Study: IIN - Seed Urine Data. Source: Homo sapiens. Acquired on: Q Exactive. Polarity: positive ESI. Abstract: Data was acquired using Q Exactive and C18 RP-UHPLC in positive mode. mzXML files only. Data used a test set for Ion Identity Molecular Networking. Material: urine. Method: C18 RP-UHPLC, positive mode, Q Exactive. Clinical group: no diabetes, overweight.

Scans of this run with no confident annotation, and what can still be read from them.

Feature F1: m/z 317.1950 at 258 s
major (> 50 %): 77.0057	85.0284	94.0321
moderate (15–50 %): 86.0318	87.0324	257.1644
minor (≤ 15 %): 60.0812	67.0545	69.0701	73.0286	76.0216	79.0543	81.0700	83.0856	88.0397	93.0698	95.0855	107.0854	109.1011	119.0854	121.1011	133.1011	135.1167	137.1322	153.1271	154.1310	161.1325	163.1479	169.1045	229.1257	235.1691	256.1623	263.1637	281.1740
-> Ion formula C16H29O6+; adduct and structure open. This scan alone may not settle the call. Much of the strong signal is not assigned to this ion.

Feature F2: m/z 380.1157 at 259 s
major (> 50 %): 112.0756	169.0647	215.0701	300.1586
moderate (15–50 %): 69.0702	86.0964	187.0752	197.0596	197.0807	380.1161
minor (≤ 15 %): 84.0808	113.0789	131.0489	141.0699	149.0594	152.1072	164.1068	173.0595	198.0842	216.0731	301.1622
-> Ion C18H22NO6S+, likely [M+H]+ of C18H21NO6S; structure open.
Candidates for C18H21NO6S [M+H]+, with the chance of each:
  O=C(C=CC=CC=Cc1ccc(OS(=O)(=O)O)c(O)c1)N1CCCCC1 (in silico) 0.05
  O=C(C=CC=CC=Cc1ccc(O)c(OS(=O)(=O)O)c1)N1CCCCC1 (in silico) 0.05
  none of these 0.90
Annotated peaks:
  m/z 380.1161 C18H22NO6S+ (precursor)
  m/z 300.1586 C18H22NO3+
  m/z 215.0701 C13H11O3+
  m/z 197.0807 C10H13O4+
  m/z 197.0596 C13H9O2+
  m/z 187.0752 C12H11O2+
  m/z 173.0595 C11H9O2+
  m/z 169.0647 C12H9O+
  m/z 164.1068 C10H14NO+
  m/z 152.1072 C9H14NO+
  m/z 149.0594 C9H9O2+
  m/z 141.0699 C11H9+
  m/z 131.0489 C9H7O+
  m/z 112.0756 C6H10NO+
  m/z 86.0964 C5H12N+
  m/z 84.0808 C5H10N+
  m/z 69.0702 C5H9+

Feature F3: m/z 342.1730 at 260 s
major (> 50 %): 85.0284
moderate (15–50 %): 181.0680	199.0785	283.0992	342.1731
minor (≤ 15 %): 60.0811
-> Ion formula C17H28NO4S+; adduct and structure open. This scan alone may not settle the call.
Annotated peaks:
  m/z 342.1731 C17H28NO4S+ (precursor)
  m/z 283.0992 C14H19O4S+
  m/z 199.0785 C10H15O2S+
  m/z 181.0680 C10H13OS+
  m/z 85.0284 C4H5O2+
  m/z 60.0811 C3H10N+

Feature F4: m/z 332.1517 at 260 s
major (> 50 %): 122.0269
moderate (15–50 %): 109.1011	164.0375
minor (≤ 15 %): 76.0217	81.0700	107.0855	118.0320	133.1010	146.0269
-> Ion C15H26NO5S+, likely [M+H]+ of C15H25NO5S; structure open. Class: Carboxylic acids and derivatives.
Annotated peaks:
  m/z 164.0375 C5H10NO3S+
  m/z 146.0269 C5H8NO2S+
  m/z 133.1010 C10H13+
  m/z 122.0269 C3H8NO2S+
  m/z 118.0320 C4H8NOS+
  m/z 109.1011 C8H13+
  m/z 107.0855 C8H11+
  m/z 81.0700 C6H9+
  m/z 76.0217 C2H6NS+

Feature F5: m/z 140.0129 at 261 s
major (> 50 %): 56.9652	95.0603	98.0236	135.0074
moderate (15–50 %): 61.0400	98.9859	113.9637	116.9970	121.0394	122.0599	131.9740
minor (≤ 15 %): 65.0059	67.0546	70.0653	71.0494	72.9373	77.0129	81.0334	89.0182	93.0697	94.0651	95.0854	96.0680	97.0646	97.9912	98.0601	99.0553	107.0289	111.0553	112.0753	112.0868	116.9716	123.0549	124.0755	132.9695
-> Formula: undetermined. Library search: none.

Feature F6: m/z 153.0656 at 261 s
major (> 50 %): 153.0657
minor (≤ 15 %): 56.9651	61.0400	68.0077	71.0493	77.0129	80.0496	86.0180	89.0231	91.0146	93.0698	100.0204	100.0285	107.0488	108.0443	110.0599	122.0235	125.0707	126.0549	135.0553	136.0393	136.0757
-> Likely N1-Methyl-2-pyridone-5-carboxamide, Cn1cc(C(N)=O)ccc1=O (C7H8N2O2, [M+H]+).
Candidates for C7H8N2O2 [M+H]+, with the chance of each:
  N1-Methyl-2-pyridone-5-carboxamide, Cn1cc(C(N)=O)ccc1=O 0.86
  none of these 0.14
Annotated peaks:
  m/z 153.0657 C7H9N2O2+ (precursor)
  m/z 136.0393 C7H6NO2+
  m/z 135.0553 C7H7N2O+
  m/z 126.0549 C6H8NO2+
  m/z 125.0707 C6H9N2O+
  m/z 122.0235 C6H4NO2+
  m/z 110.0599 C6H8NO+
  m/z 108.0443 C6H6NO+
  m/z 80.0496 C5H6N+
  m/z 77.0129 C4HN2+
  m/z 71.0493 C4H7O+

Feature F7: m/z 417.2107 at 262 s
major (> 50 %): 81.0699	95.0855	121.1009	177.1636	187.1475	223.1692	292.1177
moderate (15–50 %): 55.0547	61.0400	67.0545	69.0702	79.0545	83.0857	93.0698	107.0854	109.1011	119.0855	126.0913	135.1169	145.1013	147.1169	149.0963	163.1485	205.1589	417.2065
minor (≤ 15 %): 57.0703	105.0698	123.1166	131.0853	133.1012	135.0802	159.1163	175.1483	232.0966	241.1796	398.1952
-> Tentative composition C20H33O9+.
Annotated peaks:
  m/z 241.1796 C14H25O3+
  m/z 223.1692 C14H23O2+
  m/z 205.1589 C14H21O+
  m/z 187.1475 C14H19+
  m/z 177.1636 C13H21+
  m/z 175.1483 C13H19+
  m/z 163.1485 C12H19+
  m/z 159.1163 C12H15+
  m/z 149.0963 C10H13O+
  m/z 147.1169 C11H15+
  m/z 145.1013 C11H13+
  m/z 135.1169 C10H15+
  m/z 135.0802 C9H11O+
  m/z 133.1012 C10H13+
  m/z 131.0853 C10H11+
  m/z 123.1166 C9H15+
  m/z 121.1009 C9H13+
  m/z 119.0855 C9H11+
  m/z 109.1011 C8H13+
  m/z 107.0854 C8H11+
  m/z 105.0698 C8H9+
  m/z 95.0855 C7H11+
  m/z 93.0698 C7H9+
  m/z 83.0857 C6H11+
  m/z 81.0699 C6H9+
  m/z 79.0545 C6H7+
  m/z 69.0702 C5H9+
  m/z 67.0545 C5H7+
  m/z 57.0703 C4H9+
  m/z 55.0547 C4H7+

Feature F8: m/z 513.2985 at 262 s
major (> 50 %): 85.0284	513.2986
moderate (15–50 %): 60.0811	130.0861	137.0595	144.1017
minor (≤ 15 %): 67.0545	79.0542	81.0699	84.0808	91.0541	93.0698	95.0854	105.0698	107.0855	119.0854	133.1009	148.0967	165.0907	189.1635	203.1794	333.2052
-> By mass alone: 148.0967 C6H14NO3+, 133.1009 C10H13+, 119.0854 C9H11+, 105.0698 C8H9+, 95.0854 C7H11+, 93.0698 C7H9+, 91.0541 C7H7+, 85.0284 C4H5O2+, 84.0808 C5H10N+, 81.0699 C6H9+, 67.0545 C5H7+, 60.0811 C3H10N+. Often a marker: 85.0284 (the acylcarnitine marker); isomers are possible. Ranked ion formulas (unconfirmed): C26H45N2O6S+ 0.47. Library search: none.

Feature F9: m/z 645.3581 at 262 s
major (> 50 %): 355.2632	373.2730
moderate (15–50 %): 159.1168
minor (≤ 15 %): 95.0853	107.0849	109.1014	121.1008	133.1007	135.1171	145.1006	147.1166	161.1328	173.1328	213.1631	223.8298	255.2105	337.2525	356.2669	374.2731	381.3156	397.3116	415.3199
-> By mass alone: 161.1328 C12H17+, 159.1168 C12H15+, 121.1008 C9H13+, 109.1014 C8H13+. Ranked ion formulas (unconfirmed): C31H53N2O12+ 0.16. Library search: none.

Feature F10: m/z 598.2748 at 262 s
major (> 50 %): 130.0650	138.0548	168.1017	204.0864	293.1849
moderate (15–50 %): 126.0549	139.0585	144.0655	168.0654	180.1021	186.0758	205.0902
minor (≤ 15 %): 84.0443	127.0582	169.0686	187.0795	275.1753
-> By mass alone: 144.0655 C6H10NO3+, 130.0650 C9H8N+, 126.0549 C6H8NO2+, 84.0443 C4H6NO+. Often a marker: 130.0650 (indole methylene); isomers are possible. Formula: undetermined. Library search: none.

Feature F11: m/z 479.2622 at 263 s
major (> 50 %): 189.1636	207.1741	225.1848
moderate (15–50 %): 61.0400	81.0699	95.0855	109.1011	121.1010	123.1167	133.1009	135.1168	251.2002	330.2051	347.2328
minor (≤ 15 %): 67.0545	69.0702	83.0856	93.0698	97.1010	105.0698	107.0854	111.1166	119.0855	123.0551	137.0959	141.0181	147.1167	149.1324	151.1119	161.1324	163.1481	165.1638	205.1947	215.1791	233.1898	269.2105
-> Tentative composition C26H39O8+. This scan alone may not settle the call.
Annotated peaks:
  m/z 269.2105 C16H29O3+
  m/z 251.2002 C16H27O2+
  m/z 233.1898 C16H25O+
  m/z 225.1848 C14H25O2+
  m/z 215.1791 C16H23+
  m/z 207.1741 C14H23O+
  m/z 205.1947 C15H25+
  m/z 189.1636 C14H21+
  m/z 165.1638 C12H21+
  m/z 163.1481 C12H19+
  m/z 161.1324 C12H17+
  m/z 151.1119 C10H15O+
  m/z 149.1324 C11H17+
  m/z 147.1167 C11H15+
  m/z 141.0181 C6H5O4+
  m/z 137.0959 C9H13O+
  m/z 135.1168 C10H15+
  m/z 133.1009 C10H13+
  m/z 123.1167 C9H15+
  m/z 121.1010 C9H13+
  m/z 119.0855 C9H11+
  m/z 111.1166 C8H15+
  m/z 109.1011 C8H13+
  m/z 107.0854 C8H11+
  m/z 105.0698 C8H9+
  m/z 97.1010 C7H13+
  m/z 95.0855 C7H11+
  m/z 93.0698 C7H9+
  m/z 83.0856 C6H11+
  m/z 81.0699 C6H9+
  m/z 69.0702 C5H9+
  m/z 67.0545 C5H7+

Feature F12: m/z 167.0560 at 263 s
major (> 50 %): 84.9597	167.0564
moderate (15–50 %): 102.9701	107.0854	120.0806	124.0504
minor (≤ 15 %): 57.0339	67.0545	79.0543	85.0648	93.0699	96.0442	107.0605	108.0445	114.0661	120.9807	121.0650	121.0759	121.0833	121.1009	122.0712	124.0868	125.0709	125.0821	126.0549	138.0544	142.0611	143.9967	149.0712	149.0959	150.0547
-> Ion C6H7N4O2+, likely [M+H]+ of C6H6N4O2; structure open. Much of the strong signal is not assigned to this ion.

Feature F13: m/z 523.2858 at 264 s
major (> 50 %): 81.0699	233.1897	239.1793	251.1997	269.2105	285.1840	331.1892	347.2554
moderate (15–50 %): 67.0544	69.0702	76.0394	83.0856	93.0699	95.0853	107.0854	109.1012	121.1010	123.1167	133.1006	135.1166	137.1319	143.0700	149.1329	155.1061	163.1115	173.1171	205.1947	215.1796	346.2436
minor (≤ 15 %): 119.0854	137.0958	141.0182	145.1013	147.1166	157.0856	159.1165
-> Ion C23H43N2O11+, likely [M+NH4]+ of C23H39NO11; structure open. This scan alone may not settle the call.
Annotated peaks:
  m/z 347.2554 C17H35N2O5+
  m/z 331.1892 C20H27O4+
  m/z 285.1840 C19H25O2+
  m/z 269.2105 C16H29O3+
  m/z 251.1997 C16H27O2+
  m/z 239.1793 C18H23+
  m/z 233.1897 C16H25O+
  m/z 215.1796 C16H23+
  m/z 205.1947 C15H25+
  m/z 173.1171 C9H17O3+
  m/z 163.1115 C11H15O+
  m/z 159.1165 C12H15+
  m/z 157.0856 C8H13O3+
  m/z 155.1061 C9H15O2+
  m/z 149.1329 C11H17+
  m/z 147.1166 C11H15+
  m/z 145.1013 C11H13+
  m/z 143.0700 C7H11O3+
  m/z 141.0182 C6H5O4+
  m/z 137.1319 C10H17+
  m/z 137.0958 C9H13O+
  m/z 135.1166 C10H15+
  m/z 133.1006 C10H13+
  m/z 123.1167 C9H15+
  m/z 121.1010 C9H13+
  m/z 119.0854 C9H11+
  m/z 109.1012 C8H13+
  m/z 107.0854 C8H11+
  m/z 95.0853 C7H11+
  m/z 93.0699 C7H9+
  m/z 83.0856 C6H11+
  m/z 81.0699 C6H9+
  m/z 76.0394 C2H6NO2+
  m/z 69.0702 C5H9+
  m/z 67.0544 C5H7+

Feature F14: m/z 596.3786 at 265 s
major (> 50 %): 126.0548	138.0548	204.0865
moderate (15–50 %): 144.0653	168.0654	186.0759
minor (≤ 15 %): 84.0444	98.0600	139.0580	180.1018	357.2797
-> [M+H]+ of C32H53NO9; a weak lead is CC(=O)NC1C(OC2CC3C4CCC(C(C)CCC(=O)O)C4(C)CCC3C3(C)CCC(O)CC23)OC(CO)C(O)C1O or something close to it. Class: Steroids and steroid derivatives.
Candidates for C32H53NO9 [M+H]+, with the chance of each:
  CC(=O)NC1C(OC2CC3C4CCC(C(C)CCC(=O)O)C4(C)CCC3C3(C)CCC(O)CC23)OC(CO)C(O)C1O 0.11
  CC(=O)NC1C(OC2CCC3(C)C(C2)CC(O)C2C3CCC3(C)C(C(C)CCC(=O)O)CCC23)OC(CO)C(O)C1O 0.08
  CC(=O)NC1C(OC2CC3CC(O)CCC3(C)C3CCC4(C)C(C(C)CCC(=O)O)CCC4C23)OC(CO)C(O)C1O 0.05
  CC(=O)NC1C(OC2CCC3(C)C(CCC4C3CC(O)C3(C)C(C(C)CCC(=O)O)CCC43)C2)OC(CO)C(O)C1O 0.05
  CC(=O)NC1C(OC2CCC3(C)C(C2)C(O)CC2C4CCC(C(C)CCC(=O)O)C4(C)CCC23)OC(CO)C(O)C1O 0.04
  none of these 0.67
Annotated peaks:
  m/z 357.2797 C24H37O2+
  m/z 204.0865 C8H14NO5+
  m/z 186.0759 C8H12NO4+
  m/z 180.1018 C10H14NO2+
  m/z 168.0654 C8H10NO3+
  m/z 144.0653 C6H10NO3+
  m/z 138.0548 C7H8NO2+
  m/z 126.0548 C6H8NO2+
  m/z 98.0600 C5H8NO+
  m/z 84.0444 C4H6NO+

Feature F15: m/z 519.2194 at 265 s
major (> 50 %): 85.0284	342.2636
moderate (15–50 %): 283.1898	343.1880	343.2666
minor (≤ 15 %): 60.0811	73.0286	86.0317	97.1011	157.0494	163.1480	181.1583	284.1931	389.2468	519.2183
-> Ion C25H36NaO10+, likely [M+Na]+ of C25H36O10; structure open. This scan alone may not settle the call.
Annotated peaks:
  m/z 519.2183 C25H36NaO10+ (precursor)
  m/z 343.1880 C19H28NaO4+
  m/z 283.1898 C16H27O4+
  m/z 181.1583 C12H21O+
  m/z 163.1480 C12H19+
  m/z 157.0494 C7H9O4+
  m/z 97.1011 C7H13+
  m/z 85.0284 C4H5O2+
  m/z 73.0286 C3H5O2+
